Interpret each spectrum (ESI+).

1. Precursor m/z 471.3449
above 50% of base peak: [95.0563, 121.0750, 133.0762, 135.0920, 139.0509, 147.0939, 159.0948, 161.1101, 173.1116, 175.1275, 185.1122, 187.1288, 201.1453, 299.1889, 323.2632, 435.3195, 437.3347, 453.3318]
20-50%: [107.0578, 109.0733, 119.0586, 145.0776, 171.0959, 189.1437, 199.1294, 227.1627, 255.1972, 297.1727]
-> Mass differences fit H2O to 453.3318. Low-mass fragments fit 135.0920 C8H11N2+. RT = 6.2 min

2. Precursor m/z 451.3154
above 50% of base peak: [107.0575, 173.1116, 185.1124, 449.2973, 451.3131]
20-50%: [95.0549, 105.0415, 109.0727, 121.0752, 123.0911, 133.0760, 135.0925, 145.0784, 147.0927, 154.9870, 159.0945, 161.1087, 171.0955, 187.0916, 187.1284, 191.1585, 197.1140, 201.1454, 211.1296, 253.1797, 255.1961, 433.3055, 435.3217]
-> Mass differences fit H2O to 433.3055. Low-mass fragments fit 123.0911 C7H11N2+, 121.0752 C7H9N2+. RT = 6.0 min

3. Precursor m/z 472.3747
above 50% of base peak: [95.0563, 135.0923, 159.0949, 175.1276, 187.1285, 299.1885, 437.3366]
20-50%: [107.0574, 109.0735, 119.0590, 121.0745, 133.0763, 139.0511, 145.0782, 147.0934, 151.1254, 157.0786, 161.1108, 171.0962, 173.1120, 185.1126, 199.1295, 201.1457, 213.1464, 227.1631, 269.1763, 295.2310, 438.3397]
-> Mass differences fit H2O + NH3 to 437.3366. RT = 6.3 min

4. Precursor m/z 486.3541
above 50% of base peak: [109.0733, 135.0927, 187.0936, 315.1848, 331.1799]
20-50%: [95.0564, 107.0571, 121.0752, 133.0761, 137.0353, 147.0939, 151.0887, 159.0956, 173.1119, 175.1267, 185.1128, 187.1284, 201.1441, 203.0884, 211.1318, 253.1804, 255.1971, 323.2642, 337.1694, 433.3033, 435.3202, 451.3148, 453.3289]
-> Mass differences fit H2O + NH3 to 451.3148. Low-mass fragments fit 121.0752 C7H9N2+. RT = 6.0 min

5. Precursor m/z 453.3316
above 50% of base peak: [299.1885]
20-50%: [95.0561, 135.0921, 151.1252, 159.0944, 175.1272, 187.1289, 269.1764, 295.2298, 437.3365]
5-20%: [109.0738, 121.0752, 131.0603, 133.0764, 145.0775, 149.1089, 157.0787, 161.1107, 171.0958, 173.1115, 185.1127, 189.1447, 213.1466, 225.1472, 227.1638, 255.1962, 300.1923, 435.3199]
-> Mass differences fit H2O to 435.3199. Low-mass fragments fit 135.0921 C8H11N2+, 131.0603 C8H7N2+, 121.0752 C7H9N2+. RT = 6.2 min

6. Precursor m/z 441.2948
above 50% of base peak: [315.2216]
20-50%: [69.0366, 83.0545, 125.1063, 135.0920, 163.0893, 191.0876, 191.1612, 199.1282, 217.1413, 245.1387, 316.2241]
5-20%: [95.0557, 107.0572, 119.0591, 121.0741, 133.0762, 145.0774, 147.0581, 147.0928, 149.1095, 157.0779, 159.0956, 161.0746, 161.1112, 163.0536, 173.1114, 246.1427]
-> Low-mass fragments fit 135.0920 C8H11N2+. RT = 6.1 min

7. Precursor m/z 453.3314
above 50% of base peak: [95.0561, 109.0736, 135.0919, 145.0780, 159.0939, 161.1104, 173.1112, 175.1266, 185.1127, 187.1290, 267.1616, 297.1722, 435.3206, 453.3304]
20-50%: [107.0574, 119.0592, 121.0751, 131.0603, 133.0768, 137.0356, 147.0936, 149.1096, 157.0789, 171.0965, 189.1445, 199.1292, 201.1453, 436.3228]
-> Mass differences fit H2O to 435.3206. Low-mass fragments fit 135.0919 C8H11N2+, 131.0603 C8H7N2+. RT = 6.2 min

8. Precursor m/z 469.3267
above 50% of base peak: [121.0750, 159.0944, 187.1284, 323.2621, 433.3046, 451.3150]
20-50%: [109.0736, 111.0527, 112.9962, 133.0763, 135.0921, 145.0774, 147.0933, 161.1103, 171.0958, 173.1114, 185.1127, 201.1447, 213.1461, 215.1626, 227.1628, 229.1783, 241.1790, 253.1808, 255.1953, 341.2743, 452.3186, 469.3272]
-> Mass differences fit H2O to 451.3150, 2 H2O to 433.3046. Low-mass fragments fit 135.0921 C8H11N2+. RT = 5.9 min

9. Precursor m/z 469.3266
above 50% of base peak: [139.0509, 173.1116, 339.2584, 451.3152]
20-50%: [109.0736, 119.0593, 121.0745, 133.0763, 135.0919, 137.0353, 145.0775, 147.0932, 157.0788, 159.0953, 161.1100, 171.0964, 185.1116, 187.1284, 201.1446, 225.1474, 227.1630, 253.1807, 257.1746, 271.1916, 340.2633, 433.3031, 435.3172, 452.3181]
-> Mass differences fit H2O to 451.3152, 2 H2O to 433.3031. Low-mass fragments fit 135.0919 C8H11N2+. RT = 6.0 min

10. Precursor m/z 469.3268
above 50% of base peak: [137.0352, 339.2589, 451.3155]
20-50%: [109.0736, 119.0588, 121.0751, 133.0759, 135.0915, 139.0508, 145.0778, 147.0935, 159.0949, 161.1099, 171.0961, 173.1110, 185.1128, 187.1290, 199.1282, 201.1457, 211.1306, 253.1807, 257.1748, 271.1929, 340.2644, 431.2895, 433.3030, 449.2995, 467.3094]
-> Mass differences fit H2O to 451.3155, 2 H2O to 433.3030. Low-mass fragments fit 135.0915 C8H11N2+. RT = 6.1 min

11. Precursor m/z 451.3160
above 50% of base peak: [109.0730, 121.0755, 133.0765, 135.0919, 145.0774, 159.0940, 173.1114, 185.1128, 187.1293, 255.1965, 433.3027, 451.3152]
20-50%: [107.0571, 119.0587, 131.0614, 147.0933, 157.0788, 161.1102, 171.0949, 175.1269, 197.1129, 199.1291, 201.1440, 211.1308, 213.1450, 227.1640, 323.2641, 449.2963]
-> Mass differences fit H2O to 433.3027. Low-mass fragments fit 135.0919 C8H11N2+, 121.0755 C7H9N2+. RT = 6.0 min

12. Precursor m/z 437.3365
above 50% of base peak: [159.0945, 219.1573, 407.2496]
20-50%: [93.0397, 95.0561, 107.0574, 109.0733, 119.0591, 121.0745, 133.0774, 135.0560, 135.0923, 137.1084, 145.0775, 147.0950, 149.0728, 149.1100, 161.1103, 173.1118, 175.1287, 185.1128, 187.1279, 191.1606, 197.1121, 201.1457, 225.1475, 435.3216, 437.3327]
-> No confident match or formula. RT = 6.3 min

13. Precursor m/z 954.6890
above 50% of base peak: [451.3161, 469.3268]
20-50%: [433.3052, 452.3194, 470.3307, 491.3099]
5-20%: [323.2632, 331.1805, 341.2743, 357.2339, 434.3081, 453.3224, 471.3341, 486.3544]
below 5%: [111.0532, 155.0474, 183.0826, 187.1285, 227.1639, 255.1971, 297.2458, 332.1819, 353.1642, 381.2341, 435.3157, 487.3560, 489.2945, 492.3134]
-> Tentative composition C60H92NO8+. This ion alone may not settle the call. RT = 6.0 min

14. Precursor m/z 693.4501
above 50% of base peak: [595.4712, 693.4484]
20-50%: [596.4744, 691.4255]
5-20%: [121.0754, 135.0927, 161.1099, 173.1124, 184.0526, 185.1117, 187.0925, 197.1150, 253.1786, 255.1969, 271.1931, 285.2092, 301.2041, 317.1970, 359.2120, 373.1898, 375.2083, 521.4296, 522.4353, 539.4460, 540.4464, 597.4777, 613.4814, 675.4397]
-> Ion C39H66O8P+, likely [M+H]+ of C39H65O8P; structure open. A better scan would help confirm this. RT = 6.0 min

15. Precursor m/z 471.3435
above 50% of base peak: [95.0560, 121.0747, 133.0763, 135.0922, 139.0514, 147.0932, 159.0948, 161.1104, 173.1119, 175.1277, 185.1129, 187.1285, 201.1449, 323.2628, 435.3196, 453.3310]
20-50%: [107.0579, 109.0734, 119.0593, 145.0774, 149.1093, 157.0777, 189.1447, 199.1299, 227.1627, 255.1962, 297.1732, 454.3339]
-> Mass differences fit H2O to 453.3310, 2 H2O to 435.3196. RT = 6.2 min

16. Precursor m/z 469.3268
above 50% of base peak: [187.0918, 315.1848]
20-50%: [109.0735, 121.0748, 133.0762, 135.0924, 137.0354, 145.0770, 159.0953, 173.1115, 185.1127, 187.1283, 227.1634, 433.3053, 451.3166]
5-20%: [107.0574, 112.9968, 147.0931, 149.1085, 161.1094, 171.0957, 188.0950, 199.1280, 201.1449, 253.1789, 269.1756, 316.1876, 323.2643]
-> Mass differences fit H2O to 451.3166, 2 H2O to 433.3053. RT = 6.0 min

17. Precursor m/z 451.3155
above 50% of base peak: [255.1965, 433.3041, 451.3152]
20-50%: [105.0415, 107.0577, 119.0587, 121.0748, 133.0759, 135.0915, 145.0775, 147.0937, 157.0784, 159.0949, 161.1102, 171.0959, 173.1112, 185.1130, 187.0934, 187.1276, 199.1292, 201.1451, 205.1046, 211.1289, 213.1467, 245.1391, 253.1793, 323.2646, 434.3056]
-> Mass differences fit H2O to 433.3041. Low-mass fragments fit 135.0915 C8H11N2+. RT = 5.9 min

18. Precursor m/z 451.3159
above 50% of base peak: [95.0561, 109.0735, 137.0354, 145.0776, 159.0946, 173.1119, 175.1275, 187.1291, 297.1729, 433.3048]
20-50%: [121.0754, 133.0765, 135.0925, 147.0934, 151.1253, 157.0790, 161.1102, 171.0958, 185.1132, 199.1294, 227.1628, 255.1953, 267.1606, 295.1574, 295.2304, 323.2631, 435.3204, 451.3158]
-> Mass differences fit H2O to 433.3048. Low-mass fragments fit 121.0754 C7H9N2+. RT = 6.1 min

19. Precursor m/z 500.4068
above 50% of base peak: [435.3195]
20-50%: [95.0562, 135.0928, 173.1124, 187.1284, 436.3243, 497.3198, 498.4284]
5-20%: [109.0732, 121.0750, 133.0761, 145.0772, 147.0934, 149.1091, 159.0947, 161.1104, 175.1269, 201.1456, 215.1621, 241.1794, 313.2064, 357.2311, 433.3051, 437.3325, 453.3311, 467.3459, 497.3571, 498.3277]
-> No confident match or formula. RT = 6.3 min

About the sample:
Organism: Agaricus albolutescens
Mass spectrometer: impact HD
Setting: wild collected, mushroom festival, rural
Extract: methanol
Material: mushroom fruiting body tissue
Study: Mount Pisgah Mushrooms 2019 Samples
